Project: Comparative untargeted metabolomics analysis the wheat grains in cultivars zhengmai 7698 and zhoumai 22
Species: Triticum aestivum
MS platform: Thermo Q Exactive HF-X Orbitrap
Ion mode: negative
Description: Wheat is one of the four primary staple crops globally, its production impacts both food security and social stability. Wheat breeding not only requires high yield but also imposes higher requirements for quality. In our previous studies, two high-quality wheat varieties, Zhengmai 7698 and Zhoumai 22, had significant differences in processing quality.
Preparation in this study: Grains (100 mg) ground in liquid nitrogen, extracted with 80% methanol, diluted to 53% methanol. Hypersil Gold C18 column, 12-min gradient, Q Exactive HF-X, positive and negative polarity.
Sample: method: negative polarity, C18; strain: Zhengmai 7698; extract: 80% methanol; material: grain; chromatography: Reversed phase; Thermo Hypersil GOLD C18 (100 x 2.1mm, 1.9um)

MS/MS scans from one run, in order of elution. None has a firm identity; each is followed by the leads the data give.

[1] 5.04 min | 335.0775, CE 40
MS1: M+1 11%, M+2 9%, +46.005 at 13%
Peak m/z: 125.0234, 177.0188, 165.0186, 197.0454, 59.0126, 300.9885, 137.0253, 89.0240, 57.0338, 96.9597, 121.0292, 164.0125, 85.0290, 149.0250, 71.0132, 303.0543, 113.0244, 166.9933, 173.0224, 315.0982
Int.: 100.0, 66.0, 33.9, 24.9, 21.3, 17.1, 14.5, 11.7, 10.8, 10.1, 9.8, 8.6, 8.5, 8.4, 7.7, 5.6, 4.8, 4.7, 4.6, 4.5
ion: C6H5O3-, C9H5O4-, C8H5O4-, -, C2H3O2-, -, -, C3H5O3-, C3H5O-, -, C7H5O2-, -, C4H5O2-, -, C3H3O2-, -, C5H5O3-, -, -, -
Assignment: Best ion formula, uncertain: C16H15O8-. (p = 0.67)

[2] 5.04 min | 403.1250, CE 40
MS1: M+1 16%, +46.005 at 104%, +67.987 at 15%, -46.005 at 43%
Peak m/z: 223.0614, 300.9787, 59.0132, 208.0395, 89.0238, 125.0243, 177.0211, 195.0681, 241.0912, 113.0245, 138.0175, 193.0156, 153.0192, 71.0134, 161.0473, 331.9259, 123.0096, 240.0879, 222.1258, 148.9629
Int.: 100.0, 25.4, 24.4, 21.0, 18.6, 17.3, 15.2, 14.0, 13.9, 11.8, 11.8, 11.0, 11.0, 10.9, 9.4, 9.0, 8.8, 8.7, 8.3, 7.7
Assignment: Best ion formula, uncertain: C17H23O11-.

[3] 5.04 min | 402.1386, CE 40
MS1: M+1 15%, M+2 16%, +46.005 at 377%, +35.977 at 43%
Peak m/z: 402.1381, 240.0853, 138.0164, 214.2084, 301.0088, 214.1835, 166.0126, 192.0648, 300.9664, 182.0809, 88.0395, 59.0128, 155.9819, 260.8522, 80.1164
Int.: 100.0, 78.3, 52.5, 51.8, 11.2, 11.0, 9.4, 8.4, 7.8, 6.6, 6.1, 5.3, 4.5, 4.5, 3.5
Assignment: Neutral losses: C6H10O5 to 240.0853.

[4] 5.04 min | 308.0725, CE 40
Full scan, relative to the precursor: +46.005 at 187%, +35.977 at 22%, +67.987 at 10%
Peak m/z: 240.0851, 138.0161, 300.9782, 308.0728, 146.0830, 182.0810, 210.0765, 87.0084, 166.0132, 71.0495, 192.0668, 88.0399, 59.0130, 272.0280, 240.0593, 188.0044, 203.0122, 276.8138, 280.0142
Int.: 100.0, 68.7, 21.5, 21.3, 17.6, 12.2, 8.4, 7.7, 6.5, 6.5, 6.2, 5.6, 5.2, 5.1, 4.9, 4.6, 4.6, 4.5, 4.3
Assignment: No confident match or formula.

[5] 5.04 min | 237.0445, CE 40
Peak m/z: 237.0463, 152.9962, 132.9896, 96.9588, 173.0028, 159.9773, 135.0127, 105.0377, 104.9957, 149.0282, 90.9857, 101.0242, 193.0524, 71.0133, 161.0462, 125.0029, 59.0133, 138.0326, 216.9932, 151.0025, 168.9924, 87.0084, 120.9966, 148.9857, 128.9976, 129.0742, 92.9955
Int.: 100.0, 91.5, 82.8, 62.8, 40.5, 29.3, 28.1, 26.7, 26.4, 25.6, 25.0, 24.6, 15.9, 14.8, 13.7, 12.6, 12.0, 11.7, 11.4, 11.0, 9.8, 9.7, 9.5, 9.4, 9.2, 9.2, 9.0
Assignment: Not annotated. The spectrum may be mixed.

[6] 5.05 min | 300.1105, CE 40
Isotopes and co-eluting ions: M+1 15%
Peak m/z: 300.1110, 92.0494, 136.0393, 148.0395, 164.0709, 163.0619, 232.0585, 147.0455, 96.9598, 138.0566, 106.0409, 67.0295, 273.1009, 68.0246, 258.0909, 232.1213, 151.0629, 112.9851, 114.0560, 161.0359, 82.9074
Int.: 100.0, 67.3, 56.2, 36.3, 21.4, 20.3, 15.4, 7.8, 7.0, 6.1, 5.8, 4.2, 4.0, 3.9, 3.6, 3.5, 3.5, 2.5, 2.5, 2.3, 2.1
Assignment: No annotation.

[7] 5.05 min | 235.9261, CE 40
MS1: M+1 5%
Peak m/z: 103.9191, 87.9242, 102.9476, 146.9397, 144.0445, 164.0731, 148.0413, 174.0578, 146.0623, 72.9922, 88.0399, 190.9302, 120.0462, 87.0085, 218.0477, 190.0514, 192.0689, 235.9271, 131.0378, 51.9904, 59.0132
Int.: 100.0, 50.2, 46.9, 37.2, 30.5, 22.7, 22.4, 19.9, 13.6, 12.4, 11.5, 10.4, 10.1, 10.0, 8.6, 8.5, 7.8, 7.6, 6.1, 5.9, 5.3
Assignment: Reads as inorganic or metal-containing ion. A better scan would help confirm this. (p = 0.78)

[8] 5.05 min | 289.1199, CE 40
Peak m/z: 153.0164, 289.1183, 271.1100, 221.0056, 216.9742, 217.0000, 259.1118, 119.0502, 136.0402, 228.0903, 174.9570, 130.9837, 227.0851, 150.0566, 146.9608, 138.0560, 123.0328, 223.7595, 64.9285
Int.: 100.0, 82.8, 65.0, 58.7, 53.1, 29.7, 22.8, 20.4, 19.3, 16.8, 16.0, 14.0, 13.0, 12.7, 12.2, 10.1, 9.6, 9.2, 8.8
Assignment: Best ion formula, uncertain: C15H17N2O4-. This ion alone may not settle the call. Much of the strong signal is not assigned to this ion. The spectrum may be mixed.

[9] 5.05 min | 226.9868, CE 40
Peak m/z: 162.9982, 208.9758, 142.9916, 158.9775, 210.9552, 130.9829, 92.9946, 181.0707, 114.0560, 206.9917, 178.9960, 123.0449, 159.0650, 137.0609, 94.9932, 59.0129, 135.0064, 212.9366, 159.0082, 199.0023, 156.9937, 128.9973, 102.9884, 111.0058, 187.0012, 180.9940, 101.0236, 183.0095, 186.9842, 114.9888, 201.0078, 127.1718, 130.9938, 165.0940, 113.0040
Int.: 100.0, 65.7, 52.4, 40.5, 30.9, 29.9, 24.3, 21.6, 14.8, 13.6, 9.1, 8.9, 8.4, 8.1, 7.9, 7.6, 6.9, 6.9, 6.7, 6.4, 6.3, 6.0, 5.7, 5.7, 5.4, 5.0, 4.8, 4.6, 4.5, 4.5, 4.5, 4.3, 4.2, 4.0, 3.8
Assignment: Neutral losses: H2O to 208.9758. The spectrum may be mixed.

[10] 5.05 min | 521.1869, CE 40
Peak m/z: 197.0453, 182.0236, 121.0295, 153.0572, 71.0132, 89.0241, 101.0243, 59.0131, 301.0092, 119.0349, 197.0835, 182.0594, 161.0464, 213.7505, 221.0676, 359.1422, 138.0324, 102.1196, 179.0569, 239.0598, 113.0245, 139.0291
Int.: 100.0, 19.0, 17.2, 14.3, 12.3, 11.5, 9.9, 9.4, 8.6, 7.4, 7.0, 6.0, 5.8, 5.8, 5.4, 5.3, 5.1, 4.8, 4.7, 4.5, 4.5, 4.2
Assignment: Not annotated. The spectrum may be mixed.

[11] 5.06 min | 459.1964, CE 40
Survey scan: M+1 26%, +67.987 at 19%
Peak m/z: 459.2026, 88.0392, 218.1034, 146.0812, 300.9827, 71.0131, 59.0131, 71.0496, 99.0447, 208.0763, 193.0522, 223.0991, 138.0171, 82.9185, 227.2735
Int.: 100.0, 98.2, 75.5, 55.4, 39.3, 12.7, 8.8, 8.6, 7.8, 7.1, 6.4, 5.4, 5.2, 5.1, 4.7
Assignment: Probably not a sample metabolite as such: magnesium adduct ion, MgC16H36N2O9Cl-. (p = 0.60)

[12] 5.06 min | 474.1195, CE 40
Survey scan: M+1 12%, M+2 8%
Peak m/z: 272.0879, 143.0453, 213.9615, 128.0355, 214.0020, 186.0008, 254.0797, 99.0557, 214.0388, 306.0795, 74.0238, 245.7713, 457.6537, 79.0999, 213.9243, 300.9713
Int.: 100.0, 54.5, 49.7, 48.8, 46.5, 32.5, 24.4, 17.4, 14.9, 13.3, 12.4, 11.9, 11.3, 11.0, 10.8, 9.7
ion: C10H14N3O6-, C5H7N2O3-, -, C5H6NO3-, C4H8NO7S-, -, -, C4H7N2O-, -, C15H16NO4S-, C2H4NO2-, -, -, -, -, -
Assignment: Best ion formula, uncertain: C18H24N3O10S-. (p = 0.64).
Structure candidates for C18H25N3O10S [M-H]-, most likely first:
  NC(CCC(=O)NC(CSc1cc(CCOO)cc(O)c1O)C(=O)NCC(=O)O)C(=O)O (in silico), p=0.14
  none of these, p=0.86

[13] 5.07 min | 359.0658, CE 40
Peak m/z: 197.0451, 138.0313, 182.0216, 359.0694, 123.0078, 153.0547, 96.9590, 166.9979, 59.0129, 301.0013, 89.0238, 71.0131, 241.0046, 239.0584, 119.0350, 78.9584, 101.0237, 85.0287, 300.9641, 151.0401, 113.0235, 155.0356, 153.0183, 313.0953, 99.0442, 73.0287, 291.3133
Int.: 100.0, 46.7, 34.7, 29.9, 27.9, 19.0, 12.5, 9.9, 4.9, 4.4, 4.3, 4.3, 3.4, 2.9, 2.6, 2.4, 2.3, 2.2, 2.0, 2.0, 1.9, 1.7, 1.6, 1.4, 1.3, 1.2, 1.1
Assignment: Tentative formulas, best first: C13H16N2O8P- (83% of fragment height); C12H15N4O7S- (89% of fragment height). The spectrum may be mixed.

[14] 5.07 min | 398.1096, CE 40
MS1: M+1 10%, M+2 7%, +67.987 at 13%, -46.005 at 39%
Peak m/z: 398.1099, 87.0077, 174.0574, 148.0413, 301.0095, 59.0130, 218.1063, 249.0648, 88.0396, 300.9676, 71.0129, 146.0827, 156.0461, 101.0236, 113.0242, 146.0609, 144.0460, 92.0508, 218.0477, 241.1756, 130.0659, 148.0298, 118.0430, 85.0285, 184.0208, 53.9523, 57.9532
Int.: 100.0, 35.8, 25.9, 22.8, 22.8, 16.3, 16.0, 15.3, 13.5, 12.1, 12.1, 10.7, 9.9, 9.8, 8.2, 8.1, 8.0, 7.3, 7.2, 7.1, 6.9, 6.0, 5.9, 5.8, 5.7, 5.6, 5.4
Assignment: Not annotated.

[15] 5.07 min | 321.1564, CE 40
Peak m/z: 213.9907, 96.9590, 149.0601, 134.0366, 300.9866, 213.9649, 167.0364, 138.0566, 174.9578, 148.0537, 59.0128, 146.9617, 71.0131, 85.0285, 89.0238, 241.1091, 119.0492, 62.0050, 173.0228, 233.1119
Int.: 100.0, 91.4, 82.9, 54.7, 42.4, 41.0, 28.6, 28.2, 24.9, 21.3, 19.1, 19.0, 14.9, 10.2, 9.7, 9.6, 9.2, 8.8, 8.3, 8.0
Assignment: Not annotated. The spectrum may be mixed.

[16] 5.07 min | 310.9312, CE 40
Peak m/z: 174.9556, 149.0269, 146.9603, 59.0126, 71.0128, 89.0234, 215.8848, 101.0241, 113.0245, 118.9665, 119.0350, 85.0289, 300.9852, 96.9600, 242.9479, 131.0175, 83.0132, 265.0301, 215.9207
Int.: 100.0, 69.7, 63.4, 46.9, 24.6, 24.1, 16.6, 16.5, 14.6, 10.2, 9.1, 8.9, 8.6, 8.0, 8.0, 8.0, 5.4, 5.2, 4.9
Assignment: Reads as inorganic or metal-containing ion. A better scan would help confirm this. (p = 0.78) The spectrum may be mixed.
